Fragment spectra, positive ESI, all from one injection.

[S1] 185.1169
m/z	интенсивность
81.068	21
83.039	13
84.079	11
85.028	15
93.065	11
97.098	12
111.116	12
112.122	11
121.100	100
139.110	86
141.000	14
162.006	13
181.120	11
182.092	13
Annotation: Mass differences fit CH2O2 to 139.110, CH2O2 + H2O to 121.100, C2H2O3 to 111.116. Low-mass fragments fit 111.116 C8H15+, 85.028 C4H5O2+. RT 3.7 min.

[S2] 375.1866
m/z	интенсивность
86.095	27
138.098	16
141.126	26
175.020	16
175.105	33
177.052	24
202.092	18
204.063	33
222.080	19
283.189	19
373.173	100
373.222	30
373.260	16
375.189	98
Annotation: Tentative composition C18H28N2NaO5+. Another ion of the same compound would help confirm this. RT 3.8 min.

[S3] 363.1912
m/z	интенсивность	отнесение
85.064	9	C5H9O+
111.081	9	C7H11O+
150.054	22	C8H8NO2+
166.087	26
192.063	12
238.108	100	C12H16NO4+
239.110	8
257.132	8
291.120	12
291.174	19
301.148	14
319.162	22
343.193	13
363.189	14	precursor
Annotation: Tentative composition C19H27N2O5+. RT 4.0 min.

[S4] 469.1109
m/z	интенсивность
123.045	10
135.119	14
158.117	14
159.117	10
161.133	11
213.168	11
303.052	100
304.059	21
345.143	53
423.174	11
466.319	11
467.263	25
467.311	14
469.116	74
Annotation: Low-mass fragments fit 161.133 C12H17+, 159.117 C12H15+, 123.045 C7H7O2+. RT 4.3 min.

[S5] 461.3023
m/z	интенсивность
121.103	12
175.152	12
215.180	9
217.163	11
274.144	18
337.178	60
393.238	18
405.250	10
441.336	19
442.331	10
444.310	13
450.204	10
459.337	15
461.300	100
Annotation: Tentative composition C29H42NaO3+. Another ion of the same compound would help confirm this. RT 5.2 min.

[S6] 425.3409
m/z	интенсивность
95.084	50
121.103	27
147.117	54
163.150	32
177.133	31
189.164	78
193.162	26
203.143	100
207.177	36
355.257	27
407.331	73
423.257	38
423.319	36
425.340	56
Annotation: Composition C29H45O2+; not identified further. RT 5.7 min.

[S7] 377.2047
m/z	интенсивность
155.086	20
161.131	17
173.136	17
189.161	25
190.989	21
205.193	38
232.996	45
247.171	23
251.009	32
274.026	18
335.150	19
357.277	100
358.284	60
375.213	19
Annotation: Low-mass fragments fit 155.086 C12H11+. RT 6.9 min.

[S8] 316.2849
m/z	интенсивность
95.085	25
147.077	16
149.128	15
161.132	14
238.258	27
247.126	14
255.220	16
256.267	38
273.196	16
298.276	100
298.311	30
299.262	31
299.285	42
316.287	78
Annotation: Low-mass fragments fit 95.085 C7H11+. RT 7.5 min.

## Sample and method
Sample origin: Mus musculus
Mass spectrometer: maXis
Preparation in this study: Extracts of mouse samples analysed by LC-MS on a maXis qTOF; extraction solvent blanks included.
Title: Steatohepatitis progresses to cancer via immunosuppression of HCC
